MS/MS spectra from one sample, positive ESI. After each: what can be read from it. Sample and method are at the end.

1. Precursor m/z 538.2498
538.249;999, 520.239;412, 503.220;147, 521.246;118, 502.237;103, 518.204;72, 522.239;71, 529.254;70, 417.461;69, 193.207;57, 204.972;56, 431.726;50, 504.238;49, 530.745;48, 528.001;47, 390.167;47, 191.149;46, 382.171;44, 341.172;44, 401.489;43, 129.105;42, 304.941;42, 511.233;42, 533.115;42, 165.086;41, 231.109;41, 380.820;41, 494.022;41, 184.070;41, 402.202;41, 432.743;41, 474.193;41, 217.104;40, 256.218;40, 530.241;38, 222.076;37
Mass differences fit H2O to 520.239. RT = 6.6 min

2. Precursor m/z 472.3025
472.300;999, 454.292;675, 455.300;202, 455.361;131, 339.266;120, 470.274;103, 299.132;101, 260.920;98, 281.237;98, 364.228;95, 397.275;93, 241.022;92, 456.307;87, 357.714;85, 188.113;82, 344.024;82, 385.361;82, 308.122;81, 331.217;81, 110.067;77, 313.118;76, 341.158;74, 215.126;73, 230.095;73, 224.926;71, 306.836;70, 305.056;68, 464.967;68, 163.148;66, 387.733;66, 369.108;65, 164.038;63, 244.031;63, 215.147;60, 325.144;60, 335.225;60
Tentatively glycodeoxycholic acid, CC(CCC(=O)NCC(=O)O)C1CCC2C3CCC4CC(O)CCC4(C)C3CC(O)C12C or a related isomer (C26H43NO5, [M+Na]+). RT = 6.6 min

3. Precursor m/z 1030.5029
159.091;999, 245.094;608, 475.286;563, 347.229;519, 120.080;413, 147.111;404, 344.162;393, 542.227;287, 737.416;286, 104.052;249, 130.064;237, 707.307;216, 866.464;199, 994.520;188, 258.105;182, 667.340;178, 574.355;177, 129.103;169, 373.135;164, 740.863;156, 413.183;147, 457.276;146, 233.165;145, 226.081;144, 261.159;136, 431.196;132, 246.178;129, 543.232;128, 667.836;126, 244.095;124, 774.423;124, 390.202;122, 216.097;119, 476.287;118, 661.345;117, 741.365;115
Mass differences fit HCl to 994.520. Low-mass fragments fit 159.091 C10H11N2+, 147.111 C6H15N2O2+, 129.103 C6H13N2O+, 120.080 C8H10N+. RT = 6.9 min

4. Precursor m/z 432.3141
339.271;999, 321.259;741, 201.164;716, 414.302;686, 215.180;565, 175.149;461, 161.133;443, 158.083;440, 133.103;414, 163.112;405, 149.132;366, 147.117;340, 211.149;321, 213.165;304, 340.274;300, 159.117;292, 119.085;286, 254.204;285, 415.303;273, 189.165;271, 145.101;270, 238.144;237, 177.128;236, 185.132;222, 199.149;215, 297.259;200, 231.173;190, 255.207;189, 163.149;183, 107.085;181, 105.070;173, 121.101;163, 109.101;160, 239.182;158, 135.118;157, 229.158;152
Mass differences fit H2O to 414.302. Low-mass fragments fit 163.149 C12H19+, 159.117 C12H15+, 149.132 C11H17+, 145.101 C11H13+, 121.101 C9H13+, 119.085 C9H11+, 109.101 C8H13+, 107.085 C8H11+, 105.070 C8H9+. RT = 7.0 min

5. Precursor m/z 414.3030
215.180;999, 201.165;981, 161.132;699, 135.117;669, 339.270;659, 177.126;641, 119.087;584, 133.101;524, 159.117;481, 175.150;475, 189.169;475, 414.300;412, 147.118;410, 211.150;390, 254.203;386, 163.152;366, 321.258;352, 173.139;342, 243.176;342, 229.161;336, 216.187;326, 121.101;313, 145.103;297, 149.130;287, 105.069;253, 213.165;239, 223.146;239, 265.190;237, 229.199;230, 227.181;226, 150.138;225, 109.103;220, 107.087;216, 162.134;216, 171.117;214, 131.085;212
Mass differences fit C2H5NO2 to 339.270. Low-mass fragments fit 171.117 C13H15+, 161.132 C12H17+, 159.117 C12H15+, 135.117 C10H15+, 133.101 C10H13+, 131.085 C10H11+, 121.101 C9H13+. RT = 7.0 min

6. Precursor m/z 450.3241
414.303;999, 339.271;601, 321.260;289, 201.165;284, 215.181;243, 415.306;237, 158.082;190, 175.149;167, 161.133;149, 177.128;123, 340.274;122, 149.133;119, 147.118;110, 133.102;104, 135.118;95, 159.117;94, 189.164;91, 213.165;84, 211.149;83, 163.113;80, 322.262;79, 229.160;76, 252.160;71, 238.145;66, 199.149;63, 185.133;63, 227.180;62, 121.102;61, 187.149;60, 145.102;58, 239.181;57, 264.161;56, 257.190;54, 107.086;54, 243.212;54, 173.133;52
Ion formula C26H44NO5+; adduct and structure open. This scan alone may not settle the call. RT = 7.0 min

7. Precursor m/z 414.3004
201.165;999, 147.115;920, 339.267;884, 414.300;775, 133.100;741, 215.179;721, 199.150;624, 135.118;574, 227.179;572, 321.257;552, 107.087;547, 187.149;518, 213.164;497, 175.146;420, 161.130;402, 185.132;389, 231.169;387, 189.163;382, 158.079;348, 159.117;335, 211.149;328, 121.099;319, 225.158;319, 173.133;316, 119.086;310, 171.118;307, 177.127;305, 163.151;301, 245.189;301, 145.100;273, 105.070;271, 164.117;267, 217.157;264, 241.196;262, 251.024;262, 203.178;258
Ion formula C26H40NO3+; adduct and structure open. This scan alone may not settle the call. Estimated probability 0.98. RT = 7.1 min.
Peak formulas, by exact mass: 105.070: C8H9+; 133.100: C10H13+; 145.100: C11H13+; 147.115: C11H15+; 159.117: C12H15+; 173.133: C13H17+; 175.146: C13H19+; 177.127: C12H17O+; 185.132: C14H17+; 189.163: C14H21+; 203.178: C15H23+; 213.164: C16H21+; 215.179: C16H23+; 217.157: C15H21O+; 227.179: C17H23+; 245.189: C17H25O+; 321.257: C24H33+; 339.267: C24H35O+; 414.300: precursor

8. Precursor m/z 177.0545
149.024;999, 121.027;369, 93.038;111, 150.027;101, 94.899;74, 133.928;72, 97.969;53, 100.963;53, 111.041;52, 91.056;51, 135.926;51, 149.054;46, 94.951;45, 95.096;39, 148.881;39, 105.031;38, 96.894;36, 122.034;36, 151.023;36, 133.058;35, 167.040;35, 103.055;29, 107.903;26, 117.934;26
Ion formula C10H9O3+; adduct and structure open. This scan alone may not settle the call. Estimated probability 0.98. RT = 7.2 min.
Peak formulas, by exact mass: 149.024: C8H5O3+
Ranked candidates for C10H10O4 [M+H-H2O]+: 32% Monoethyl phthalate, CCOC(=O)c1ccccc1C(=O)O; 68% none of these

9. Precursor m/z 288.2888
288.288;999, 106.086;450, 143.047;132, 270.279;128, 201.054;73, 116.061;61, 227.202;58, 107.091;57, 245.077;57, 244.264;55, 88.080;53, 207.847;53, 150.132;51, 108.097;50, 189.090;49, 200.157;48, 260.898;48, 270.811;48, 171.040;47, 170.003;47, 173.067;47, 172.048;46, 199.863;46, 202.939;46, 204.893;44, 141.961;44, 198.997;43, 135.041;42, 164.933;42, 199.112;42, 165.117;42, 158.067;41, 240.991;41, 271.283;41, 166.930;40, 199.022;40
Ion formula C17H38NO2+; adduct and structure open. RT = 7.3 min

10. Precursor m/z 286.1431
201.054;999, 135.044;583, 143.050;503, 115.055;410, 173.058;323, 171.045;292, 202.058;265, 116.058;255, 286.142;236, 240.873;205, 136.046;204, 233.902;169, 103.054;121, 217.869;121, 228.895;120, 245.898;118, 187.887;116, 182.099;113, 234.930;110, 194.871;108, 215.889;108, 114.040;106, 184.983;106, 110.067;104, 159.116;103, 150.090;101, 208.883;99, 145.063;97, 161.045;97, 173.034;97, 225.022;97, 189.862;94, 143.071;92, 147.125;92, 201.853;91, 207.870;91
Tentatively Piperine, O=C(C=CC=Cc1ccc2c(c1)OCO2)N1CCCCC1 (C17H19NO3, [M+H]+). RT = 7.4 min

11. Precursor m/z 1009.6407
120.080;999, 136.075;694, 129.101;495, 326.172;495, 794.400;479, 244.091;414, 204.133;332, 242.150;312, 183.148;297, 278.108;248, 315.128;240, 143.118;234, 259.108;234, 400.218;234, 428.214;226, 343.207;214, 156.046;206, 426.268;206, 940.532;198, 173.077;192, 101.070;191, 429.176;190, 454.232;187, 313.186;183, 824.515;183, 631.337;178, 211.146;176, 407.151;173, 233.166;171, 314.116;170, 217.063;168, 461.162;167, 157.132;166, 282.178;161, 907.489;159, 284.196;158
Low-mass fragments fit 143.118 C7H15N2O+, 120.080 C8H10N+, 101.070 C4H9N2O+. RT = 7.5 min

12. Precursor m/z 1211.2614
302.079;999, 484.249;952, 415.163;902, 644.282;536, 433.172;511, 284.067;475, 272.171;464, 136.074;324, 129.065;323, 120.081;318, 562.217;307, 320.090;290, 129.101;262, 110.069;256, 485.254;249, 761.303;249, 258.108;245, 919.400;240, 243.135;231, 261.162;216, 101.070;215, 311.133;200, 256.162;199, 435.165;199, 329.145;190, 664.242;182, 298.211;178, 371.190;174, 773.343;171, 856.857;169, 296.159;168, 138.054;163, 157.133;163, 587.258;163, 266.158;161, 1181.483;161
Low-mass fragments fit 157.133 C8H17N2O+, 129.065 C5H9N2O2+, 120.081 C8H10N+, 101.070 C4H9N2O+. RT = 7.6 min

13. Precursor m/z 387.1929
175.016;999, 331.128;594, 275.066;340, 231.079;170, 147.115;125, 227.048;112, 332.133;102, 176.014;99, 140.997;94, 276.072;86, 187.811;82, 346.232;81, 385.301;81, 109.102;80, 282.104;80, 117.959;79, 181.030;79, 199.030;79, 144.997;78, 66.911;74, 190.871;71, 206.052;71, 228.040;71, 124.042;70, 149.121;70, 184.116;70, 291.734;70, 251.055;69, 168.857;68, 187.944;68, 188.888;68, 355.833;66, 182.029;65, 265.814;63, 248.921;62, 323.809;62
Best ion formula, uncertain: C21H27N2O5+. This scan alone may not settle the call. RT = 7.7 min

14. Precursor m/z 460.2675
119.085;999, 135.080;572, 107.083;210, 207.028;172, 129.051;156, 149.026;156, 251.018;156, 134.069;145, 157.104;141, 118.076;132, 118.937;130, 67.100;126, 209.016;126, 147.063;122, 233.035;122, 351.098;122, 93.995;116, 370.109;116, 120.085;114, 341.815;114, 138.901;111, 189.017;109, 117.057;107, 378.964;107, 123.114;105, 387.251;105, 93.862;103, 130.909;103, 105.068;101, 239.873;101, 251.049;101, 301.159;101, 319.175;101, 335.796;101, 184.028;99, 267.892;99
Ion formula C26H38NO6+; adduct and structure open. This scan alone may not settle the call. RT = 7.9 min

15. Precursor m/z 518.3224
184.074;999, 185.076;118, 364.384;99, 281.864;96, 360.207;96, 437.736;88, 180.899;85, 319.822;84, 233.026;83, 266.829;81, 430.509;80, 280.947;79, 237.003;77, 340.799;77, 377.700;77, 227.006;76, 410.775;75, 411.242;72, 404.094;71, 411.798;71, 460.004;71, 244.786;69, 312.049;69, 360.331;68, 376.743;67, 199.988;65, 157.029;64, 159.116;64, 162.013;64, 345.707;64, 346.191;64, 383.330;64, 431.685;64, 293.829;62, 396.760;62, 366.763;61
Tentatively the lipid LPC 18:3 (C26H48NO7P, [M+H]+). Estimated probability 0.59. RT = 8.0 min.
Peak formulas, by exact mass: 159.116: C12H15+; 184.074: C5H15NO4P+

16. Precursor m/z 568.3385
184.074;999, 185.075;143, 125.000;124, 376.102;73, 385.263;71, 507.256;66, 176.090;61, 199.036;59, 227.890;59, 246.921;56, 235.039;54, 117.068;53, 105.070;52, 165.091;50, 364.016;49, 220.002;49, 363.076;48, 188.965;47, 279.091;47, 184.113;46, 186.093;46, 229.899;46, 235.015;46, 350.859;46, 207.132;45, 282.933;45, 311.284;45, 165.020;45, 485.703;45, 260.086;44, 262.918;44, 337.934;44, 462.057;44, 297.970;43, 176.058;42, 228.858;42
Tentatively the lipid LPC 22:6 (C30H50NO7P, [M+H]+). Estimated probability 0.59. RT = 8.5 min.
Peak formulas, by exact mass: 105.070: C8H9+; 125.000: C2H6O4P+; 165.091: C10H13O2+; 184.074: C5H15NO4P+; 199.036: C5H12O6P+; 235.015: C11H8O4P+

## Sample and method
Organism: Homo sapiens
Mass spectrometer: maXis
Preparation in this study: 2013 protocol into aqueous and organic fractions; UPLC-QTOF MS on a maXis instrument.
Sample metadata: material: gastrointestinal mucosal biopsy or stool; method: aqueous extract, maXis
Project: Human dataset
